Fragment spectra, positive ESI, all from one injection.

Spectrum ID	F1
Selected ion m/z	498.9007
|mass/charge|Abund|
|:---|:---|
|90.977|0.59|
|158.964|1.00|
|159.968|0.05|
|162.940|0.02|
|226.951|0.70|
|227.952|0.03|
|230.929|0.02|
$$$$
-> Probably not a sample metabolite as such: salt cluster ion, C7H3O10F6Na6+. Elutes at 12.2 min.

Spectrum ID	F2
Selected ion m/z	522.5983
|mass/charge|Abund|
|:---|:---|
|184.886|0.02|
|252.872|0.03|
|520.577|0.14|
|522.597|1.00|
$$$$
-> Ion formula C36H76N+; adduct and structure open. A better scan would help confirm this. Elutes at 12.1 min.

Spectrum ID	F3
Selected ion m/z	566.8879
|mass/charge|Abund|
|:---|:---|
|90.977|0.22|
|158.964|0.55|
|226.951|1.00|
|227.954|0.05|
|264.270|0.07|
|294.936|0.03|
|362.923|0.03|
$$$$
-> Likely inorganic or metal-containing ion. Elutes at 11.7 min.

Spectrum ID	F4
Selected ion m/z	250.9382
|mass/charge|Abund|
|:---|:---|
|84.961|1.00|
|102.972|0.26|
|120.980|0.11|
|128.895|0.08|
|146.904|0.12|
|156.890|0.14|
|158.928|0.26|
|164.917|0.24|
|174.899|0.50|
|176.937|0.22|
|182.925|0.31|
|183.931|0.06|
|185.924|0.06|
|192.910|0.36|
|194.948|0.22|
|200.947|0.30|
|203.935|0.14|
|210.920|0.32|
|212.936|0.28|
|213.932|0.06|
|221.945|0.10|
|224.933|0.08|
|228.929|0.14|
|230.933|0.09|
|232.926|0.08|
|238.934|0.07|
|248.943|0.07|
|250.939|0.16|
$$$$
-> Likely inorganic or metal-containing ion. Elutes at 12.3 min.

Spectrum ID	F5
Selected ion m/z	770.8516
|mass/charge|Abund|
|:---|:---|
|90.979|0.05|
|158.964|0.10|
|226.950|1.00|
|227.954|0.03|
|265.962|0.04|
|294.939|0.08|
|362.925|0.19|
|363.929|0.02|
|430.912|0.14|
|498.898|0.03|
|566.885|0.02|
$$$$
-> Probably not a sample metabolite as such: salt cluster ion, C11H7O18F6Na10+. A better scan would help confirm this. Elutes at 11.8 min.

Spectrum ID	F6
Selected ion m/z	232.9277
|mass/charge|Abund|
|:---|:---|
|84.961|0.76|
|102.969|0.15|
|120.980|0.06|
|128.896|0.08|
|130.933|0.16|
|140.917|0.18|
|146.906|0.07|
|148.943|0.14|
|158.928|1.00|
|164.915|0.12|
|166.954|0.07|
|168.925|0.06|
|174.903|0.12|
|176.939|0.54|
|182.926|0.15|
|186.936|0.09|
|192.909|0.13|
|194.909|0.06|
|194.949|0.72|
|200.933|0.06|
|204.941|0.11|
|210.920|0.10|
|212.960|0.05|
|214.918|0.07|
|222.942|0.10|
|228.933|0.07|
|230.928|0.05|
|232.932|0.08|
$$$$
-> Likely inorganic or metal-containing ion. Elutes at 12.3 min.

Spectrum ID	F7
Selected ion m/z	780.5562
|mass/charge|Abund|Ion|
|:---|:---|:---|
|86.097|0.13|C5H12N+|
|146.981|0.82||
|158.964|0.05||
|164.993|0.06||
|184.073|1.00|C5H15NO4P+|
|185.077|0.05||
|207.997|0.04||
|226.952|0.15||
|465.236|0.03||
|573.491|0.14||
|574.488|0.04||
|575.505|0.17||
|576.512|0.06||
|577.523|0.04||
|595.470|0.16||
|596.476|0.09||
|597.486|0.43||
|598.487|0.14||
|599.495|0.07||
|719.461|0.20||
|720.470|0.08||
|721.480|0.38|C41H70O8P+ (loss of C3H9N)|
|722.482|0.19||
|722.551|0.04|C42H77NO6P+ (loss of C2H2O2)|
|723.494|0.09|C41H72O8P+ (loss of C3H7N)|
|725.499|0.03||
|778.532|0.28||
|780.552|0.59|precursor|
$$$$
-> Tentatively the lipid PC 36:5 (C44H78NO8P, [M+H]+). Elutes at 12.2 min.

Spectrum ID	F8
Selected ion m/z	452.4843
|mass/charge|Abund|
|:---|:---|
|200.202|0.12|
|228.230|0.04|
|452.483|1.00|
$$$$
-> Tentative composition C30H62NO+. A better scan would help confirm this. Elutes at 11.7 min.

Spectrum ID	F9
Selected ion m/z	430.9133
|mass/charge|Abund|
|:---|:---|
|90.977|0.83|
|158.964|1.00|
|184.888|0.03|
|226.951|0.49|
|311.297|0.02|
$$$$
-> Probably not a sample metabolite as such: salt cluster ion, C6H6O12Na7+. Elutes at 12.2 min.

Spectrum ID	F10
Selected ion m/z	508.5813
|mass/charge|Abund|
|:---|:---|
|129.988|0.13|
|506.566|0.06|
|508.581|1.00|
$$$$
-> Tentative composition C35H74N+. A better scan would help confirm this. Elutes at 11.8 min.

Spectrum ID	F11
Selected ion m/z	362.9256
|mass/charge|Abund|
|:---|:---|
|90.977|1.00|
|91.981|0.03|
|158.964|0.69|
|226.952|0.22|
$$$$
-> Likely inorganic or metal-containing ion. Elutes at 12.2 min.

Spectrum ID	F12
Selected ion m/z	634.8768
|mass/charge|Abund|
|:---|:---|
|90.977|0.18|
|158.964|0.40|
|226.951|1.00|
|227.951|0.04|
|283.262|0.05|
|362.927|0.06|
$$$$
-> Likely inorganic or metal-containing ion. Elutes at 12.0 min.

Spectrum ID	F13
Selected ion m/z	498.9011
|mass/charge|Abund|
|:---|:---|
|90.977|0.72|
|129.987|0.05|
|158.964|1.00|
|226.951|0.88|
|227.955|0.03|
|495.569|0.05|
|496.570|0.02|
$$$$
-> Probably not a sample metabolite as such: salt cluster ion, C7H3O10F6Na6+. Elutes at 11.5 min.

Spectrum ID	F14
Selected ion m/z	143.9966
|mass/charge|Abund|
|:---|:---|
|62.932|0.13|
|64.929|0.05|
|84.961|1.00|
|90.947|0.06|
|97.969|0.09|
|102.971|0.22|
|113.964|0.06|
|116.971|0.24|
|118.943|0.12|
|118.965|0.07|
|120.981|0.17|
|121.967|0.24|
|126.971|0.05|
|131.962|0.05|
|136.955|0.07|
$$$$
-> Likely inorganic or metal-containing ion. Elutes at 12.2 min.

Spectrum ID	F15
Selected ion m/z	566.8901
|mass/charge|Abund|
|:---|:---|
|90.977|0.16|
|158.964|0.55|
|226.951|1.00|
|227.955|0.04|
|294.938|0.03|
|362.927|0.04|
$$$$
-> Likely inorganic or metal-containing ion. Elutes at 12.2 min.

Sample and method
Organism: Mus musculus
Mass spectrometer: impact
Preparation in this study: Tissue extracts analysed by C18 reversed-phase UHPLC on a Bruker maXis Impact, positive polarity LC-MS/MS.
Material: uterus
Method: C18 RP-UHPLC positive maXis Impact
Treatment: GBS colonization
